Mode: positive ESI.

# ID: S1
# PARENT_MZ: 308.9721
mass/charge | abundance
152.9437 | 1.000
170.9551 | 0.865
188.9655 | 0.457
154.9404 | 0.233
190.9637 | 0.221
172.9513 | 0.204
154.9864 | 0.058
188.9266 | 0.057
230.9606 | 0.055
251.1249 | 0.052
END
Likely inorganic or metal-containing ion. Estimated probability 0.80. Eluted at 2 s.

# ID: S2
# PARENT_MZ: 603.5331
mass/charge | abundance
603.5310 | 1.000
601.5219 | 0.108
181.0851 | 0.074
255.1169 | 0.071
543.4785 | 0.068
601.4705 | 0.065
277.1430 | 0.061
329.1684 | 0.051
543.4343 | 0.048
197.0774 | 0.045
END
Likely inorganic or metal-containing ion. This scan alone may not settle the call. Estimated probability 0.78. Eluted at 405 s.

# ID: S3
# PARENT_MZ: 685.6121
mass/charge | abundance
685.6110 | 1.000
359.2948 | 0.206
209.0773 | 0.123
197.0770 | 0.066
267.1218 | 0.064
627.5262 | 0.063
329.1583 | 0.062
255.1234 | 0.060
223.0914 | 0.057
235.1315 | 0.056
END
Ion formula probably C43H82NaO4+. Another ion of the same compound would help confirm this. Eluted at 413 s.

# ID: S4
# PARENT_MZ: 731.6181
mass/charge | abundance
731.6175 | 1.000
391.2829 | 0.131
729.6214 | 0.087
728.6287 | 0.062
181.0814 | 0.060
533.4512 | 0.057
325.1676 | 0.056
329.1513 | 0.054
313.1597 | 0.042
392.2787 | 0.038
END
Ion formula probably C44H84NaO6+. This scan alone may not settle the call. Eluted at 457 s.

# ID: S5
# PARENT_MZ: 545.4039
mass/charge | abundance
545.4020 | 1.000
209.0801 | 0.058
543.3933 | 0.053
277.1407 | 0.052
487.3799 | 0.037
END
Ion formula probably C30H57O8+. Eluted at 476 s.

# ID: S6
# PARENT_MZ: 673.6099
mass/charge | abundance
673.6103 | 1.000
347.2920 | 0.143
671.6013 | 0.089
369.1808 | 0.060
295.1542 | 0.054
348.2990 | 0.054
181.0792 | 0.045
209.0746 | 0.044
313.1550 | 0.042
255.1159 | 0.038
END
Ion formula probably C42H82NaO4+. Another ion of the same compound would help confirm this. Eluted at 490 s.

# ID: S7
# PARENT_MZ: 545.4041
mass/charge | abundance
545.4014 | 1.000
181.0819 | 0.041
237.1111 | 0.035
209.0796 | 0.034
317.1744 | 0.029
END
Ion formula probably C30H57O8+. Eluted at 496 s.

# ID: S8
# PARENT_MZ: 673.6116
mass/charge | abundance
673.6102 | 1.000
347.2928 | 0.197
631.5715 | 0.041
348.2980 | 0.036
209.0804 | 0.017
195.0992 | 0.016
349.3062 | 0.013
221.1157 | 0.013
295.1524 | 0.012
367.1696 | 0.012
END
Tentatively 2-docosanoyloxyicosanoic acid, CCCCCCCCCCCCCCCCCCCCCC(=O)OC(CCCCCCCCCCCCCCCCCC)C(=O)O or a related isomer (C42H82O4, [M+Na]+). Another ion of the same compound would help confirm this. Estimated probability 0.51. Eluted at 497 s.
Peak formulas, by exact mass: m/z 195.0992 C9H16NaO3+; m/z 349.3062 C21H42NaO2+; m/z 673.6102 C42H82NaO4+ (precursor)

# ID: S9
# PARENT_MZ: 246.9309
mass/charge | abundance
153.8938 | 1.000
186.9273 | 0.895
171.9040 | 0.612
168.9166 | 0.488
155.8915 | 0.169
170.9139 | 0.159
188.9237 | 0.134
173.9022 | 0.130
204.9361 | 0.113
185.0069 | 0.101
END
Likely inorganic or metal-containing ion. Estimated probability 0.80. Eluted at 710 s.

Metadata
Acquired on: maXis
Study design: Synthetic mixtures of acyl esters were made by esterification with fatty acids of different chain lengths and analysed by LC-MS/MS to create reference MS/MS spectra. These spectra support reverse metabolomics searches of public data. No biological comparison is designed.
Run details: method: LC-MS/MS, maXis Q-ToF, positive mode; run type: standard; material: synthetic acyl ester mixture with fatty acid C23:0
Title: Synthetic mixtures of acyl esters
